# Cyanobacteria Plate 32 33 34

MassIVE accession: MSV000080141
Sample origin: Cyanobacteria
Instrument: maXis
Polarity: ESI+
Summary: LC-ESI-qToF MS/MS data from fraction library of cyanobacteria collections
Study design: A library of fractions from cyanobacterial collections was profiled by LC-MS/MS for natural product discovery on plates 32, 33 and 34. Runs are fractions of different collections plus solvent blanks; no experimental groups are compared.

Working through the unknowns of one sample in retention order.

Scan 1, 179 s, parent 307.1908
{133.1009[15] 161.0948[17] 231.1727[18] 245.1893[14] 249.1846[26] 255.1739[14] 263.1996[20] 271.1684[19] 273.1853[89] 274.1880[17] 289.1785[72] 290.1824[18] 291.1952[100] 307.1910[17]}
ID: Composition C18H27O4+; not identified further. (p = 1.00).
Peaks:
  133.1009: C10H13+
  231.1727: C16H23O+ loss of C2H4O3
  245.1893: C17H25O+ loss of CH2O3
  249.1846: C16H25O2+ loss of C2H2O2
  263.1996: C17H27O2+ loss of CO2
  271.1684: C18H23O2+ loss of 2 H2O
  289.1785: C18H25O3+ loss of H2O
  307.1910: precursor

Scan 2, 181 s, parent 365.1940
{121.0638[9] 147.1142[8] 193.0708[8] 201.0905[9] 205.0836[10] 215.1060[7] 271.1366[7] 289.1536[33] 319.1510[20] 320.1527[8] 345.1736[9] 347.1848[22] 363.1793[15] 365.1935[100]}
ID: Losses from the precursor: C2H6O to 319.1510.

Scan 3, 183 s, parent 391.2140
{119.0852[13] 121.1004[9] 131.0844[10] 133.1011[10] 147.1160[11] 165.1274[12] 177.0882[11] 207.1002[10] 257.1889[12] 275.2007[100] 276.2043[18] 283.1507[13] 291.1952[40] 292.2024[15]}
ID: Low-mass fragments fit 133.1011 C10H13+, 121.1004 C9H13+, 119.0852 C9H11+.

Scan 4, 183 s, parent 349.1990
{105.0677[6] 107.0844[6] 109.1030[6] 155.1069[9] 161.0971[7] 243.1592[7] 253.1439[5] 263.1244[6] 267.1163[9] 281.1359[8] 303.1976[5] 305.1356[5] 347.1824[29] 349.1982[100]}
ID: Composition C20H29O5+; not identified further. A better scan would help confirm this.

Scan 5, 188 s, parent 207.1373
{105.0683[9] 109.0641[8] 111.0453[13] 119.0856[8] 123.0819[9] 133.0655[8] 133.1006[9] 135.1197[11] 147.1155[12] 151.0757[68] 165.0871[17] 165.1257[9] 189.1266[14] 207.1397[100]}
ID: Ranked ion formulas (unconfirmed): C13H19O2+ 0.76. Assuming C13H19O2+: peaks explained: 189.1266 C13H17O+, 151.0757 C9H11O2+, 133.1006 C10H13+, 133.0655 C9H9O+, 119.0856 C9H11+, 109.0641 C7H9O+. Losses from the precursor: H2O to 189.1266, C2H2O to 165.1257, C2H4O2 to 147.1155.

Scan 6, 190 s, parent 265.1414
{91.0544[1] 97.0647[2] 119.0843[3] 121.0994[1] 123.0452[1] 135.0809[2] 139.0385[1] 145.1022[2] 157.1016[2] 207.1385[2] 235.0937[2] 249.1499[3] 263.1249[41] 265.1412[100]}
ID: Best ion formula, uncertain: C13H22NaO4+.

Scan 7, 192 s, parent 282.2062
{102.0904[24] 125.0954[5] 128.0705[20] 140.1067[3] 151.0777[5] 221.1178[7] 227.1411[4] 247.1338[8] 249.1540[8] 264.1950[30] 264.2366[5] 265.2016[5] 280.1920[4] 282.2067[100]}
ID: [M+H]+ of C16H27NO3, probably CC=CCCCCC(=O)C(C)C(=O)N1CCCC1CO. (p = 0.77).
Candidates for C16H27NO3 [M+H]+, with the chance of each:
  CC=CCCCCC(=O)C(C)C(=O)N1CCCC1CO: 77%
  Scalusamide B, CCCC=CCCC(=O)C(C)C(=O)N1CCCC1CO: 20%
  other: 3%
Peaks:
  102.0904: C5H12NO+ from *N1CCCC1CO
  125.0954: C8H13O+ from *C(=O)CCCCC=CC
  128.0705: C6H10NO2+ from *C(=O)N1CCCC1CO
  140.1067: C8H14NO+
  264.1950: C16H26NO2+ loss of H2O
  265.2016: C16H27NO2+•
  282.2067: precursor

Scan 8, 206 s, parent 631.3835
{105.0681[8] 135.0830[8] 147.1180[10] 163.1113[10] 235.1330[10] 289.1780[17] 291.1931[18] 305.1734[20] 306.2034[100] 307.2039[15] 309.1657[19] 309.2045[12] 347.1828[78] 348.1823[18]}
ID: Best ion formula, uncertain: C36H55O9+. (p = 0.57).
Peaks:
  163.1113: C11H15O+
  235.1330: C14H19O3+
  289.1780: C18H25O3+
  305.1734: C18H25O4+
  309.1657: C24H21+
  309.2045: C18H29O4+
  347.1828: C20H27O5+

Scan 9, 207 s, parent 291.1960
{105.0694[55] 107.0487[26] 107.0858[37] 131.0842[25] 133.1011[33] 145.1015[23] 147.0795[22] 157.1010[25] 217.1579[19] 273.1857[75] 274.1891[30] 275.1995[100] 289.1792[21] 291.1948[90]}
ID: Composition C18H27O3+; not identified further. (p = 1.00).
Peaks:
  105.0694: C8H9+
  107.0487: C7H7O+
  107.0858: C8H11+
  133.1011: C10H13+
  145.1015: C11H13+
  147.0795: C10H11O+
  157.1010: C12H13+
  217.1579: C15H21O+ loss of C3H6O2
  273.1857: C18H25O2+ loss of H2O
  291.1948: precursor

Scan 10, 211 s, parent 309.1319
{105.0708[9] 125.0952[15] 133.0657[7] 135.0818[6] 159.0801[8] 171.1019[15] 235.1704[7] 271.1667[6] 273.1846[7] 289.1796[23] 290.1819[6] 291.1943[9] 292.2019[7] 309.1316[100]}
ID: Best ion formula, uncertain: C16H21O6+. The call may need more than this one scan.

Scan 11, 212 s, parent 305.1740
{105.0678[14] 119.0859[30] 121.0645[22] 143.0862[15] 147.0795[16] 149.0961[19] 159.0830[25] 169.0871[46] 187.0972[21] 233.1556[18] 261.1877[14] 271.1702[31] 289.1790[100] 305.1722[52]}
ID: Best ion formula, uncertain: C16H26NaO4+. A better scan would help confirm this.

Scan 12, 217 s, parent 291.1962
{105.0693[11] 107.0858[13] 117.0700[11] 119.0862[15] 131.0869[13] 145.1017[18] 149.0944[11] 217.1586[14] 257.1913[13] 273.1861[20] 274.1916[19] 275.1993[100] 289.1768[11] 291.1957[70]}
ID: Composition C18H27O3+; not identified further.

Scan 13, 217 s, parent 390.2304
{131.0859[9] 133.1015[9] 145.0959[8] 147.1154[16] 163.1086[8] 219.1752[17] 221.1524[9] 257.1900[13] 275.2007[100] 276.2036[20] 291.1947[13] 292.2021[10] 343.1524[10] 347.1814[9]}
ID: Low-mass fragments fit 133.1015 C10H13+, 131.0859 C10H11+.

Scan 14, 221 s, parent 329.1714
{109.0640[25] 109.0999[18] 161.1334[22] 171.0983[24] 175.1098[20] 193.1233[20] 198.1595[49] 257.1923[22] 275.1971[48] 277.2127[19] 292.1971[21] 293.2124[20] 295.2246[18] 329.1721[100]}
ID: Composition C18H26NaO4+; not identified further. Another ion of the same compound would help confirm this.

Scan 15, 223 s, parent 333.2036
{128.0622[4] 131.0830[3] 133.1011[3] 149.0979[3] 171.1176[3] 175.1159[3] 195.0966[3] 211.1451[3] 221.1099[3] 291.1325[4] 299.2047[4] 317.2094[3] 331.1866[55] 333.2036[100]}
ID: Best ion formula, uncertain: C18H30NaO4+.

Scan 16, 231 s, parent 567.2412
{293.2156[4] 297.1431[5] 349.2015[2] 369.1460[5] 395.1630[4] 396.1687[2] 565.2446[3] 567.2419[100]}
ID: Best ion formula, uncertain: C26H40NaO12+. Another ion of the same compound would help confirm this.

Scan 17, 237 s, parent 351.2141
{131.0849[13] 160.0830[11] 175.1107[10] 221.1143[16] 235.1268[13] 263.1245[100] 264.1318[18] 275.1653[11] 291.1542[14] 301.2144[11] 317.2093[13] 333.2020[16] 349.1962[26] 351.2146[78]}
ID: Losses from the precursor: H2O to 333.2020. Low-mass fragments fit 131.0849 C10H11+.

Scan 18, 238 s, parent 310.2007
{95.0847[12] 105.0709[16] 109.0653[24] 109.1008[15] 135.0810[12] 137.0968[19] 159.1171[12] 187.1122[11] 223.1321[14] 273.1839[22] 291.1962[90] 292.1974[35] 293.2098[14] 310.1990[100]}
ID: Best ion formula, uncertain: C17H28NO4+.

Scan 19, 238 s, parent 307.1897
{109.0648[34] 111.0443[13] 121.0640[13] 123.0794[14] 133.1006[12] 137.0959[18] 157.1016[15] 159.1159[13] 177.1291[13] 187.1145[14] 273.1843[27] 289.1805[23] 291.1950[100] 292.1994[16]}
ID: Best ion formula, uncertain: C18H27O4+.

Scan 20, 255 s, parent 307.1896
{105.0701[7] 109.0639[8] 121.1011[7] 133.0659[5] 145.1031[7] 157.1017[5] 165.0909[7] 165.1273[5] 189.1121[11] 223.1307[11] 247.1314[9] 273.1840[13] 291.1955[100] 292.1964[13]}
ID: Best ion formula, uncertain: C16H28NaO4+. A better scan would help confirm this.

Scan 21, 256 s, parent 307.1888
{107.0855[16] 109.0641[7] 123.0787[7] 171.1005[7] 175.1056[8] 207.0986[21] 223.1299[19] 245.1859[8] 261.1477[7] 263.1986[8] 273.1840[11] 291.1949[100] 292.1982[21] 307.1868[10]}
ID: Best ion formula, uncertain: C16H28NaO4+. A better scan would help confirm this.

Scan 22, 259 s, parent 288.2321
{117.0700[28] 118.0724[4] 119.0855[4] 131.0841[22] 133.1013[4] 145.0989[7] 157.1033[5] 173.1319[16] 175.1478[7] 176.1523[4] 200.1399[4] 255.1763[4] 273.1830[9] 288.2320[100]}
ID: Composition C19H30NO+; not identified further. A better scan would help confirm this.

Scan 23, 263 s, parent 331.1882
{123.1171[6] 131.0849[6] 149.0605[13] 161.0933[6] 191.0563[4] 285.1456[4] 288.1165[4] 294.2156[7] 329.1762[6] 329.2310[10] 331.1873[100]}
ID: Best ion formula, uncertain: C18H28NaO4+. (p = 0.51).
Peaks:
  123.1171: C9H15+
  131.0849: C10H11+
  149.0605: C9H9O2+
  161.0933: C9H14NaO+
  285.1456: C16H22NaO3+ loss of C2H6O
  331.1873: precursor

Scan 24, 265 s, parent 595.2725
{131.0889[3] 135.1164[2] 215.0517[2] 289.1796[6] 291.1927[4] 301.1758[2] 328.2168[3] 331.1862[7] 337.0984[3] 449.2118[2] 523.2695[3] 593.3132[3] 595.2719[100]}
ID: Best ion formula, uncertain: C28H44NaO12+. (p = 0.61).
Peaks:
  135.1164: C10H15+
  215.0517: C7H12NaO6+
  289.1796: C18H25O3+
  291.1927: C16H28NaO3+
  301.1758: C17H26NaO3+
  328.2168: C25H28+•
  331.1862: C18H28NaO4+
  449.2118: C22H34NaO8+
  595.2719: precursor

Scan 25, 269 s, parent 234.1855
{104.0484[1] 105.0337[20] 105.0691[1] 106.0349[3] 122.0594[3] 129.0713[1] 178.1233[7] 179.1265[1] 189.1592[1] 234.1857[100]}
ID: [M+H]+ of C15H23NO; best candidate, uncertain: N,N-dibutylbenzamide, CCCCN(CCCC)C(=O)c1ccccc1. Likely class: Benzene and substituted derivatives. (p = 0.51).
Candidates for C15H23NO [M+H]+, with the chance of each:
  N,N-dibutylbenzamide, CCCCN(CCCC)C(=O)c1ccccc1: 51%
  other: 49%
Peaks:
  104.0484: C7H6N+
  105.0337: C7H5O+
  105.0691: C8H9+
  122.0594: C7H8NO+
  178.1233: C11H16NO+ loss of C4H8
  234.1857: precursor

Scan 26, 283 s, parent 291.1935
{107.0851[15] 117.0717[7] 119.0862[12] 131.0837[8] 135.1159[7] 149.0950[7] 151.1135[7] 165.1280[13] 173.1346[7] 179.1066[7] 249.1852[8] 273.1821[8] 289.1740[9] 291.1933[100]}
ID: Best ion formula, uncertain: C16H28NaO3+. (p = 0.57).
Peaks:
  107.0851: C8H11+
  119.0862: C9H11+
  135.1159: C10H15+
  149.0950: C10H13O+
  165.1280: C11H17O+
  179.1066: C11H15O2+
  249.1852: C16H25O2+ loss of H3NaO
  273.1821: C16H26NaO2+ loss of H2O
  291.1933: precursor

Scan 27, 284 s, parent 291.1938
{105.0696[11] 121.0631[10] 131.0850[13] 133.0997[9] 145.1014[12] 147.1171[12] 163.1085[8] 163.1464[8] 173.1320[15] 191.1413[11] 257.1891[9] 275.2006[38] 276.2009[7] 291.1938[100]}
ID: Composition C16H28NaO3+; not identified further. Another ion of the same compound would help confirm this. (p = 0.97).
Peaks:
  105.0696: C8H9+
  121.0631: C6H10NaO+
  131.0850: C10H11+
  145.1014: C11H13+
  147.1171: C11H15+
  163.1085: C9H16NaO+
  173.1320: C13H17+
  191.1413: C11H20NaO+
  291.1938: precursor

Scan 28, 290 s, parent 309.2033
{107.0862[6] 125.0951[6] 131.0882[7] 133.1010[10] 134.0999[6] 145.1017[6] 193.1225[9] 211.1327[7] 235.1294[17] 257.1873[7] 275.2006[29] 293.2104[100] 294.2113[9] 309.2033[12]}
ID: Composition C16H30NaO4+; not identified further. A better scan would help confirm this.

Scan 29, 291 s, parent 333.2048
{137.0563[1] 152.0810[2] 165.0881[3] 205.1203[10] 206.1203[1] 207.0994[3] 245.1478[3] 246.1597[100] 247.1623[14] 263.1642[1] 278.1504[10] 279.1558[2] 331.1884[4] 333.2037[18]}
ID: Best ion formula, uncertain: C18H30NaO4+. A better scan would help confirm this. (p = 0.81).
Peaks:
  205.1203: C11H18NaO2+
  333.2037: precursor
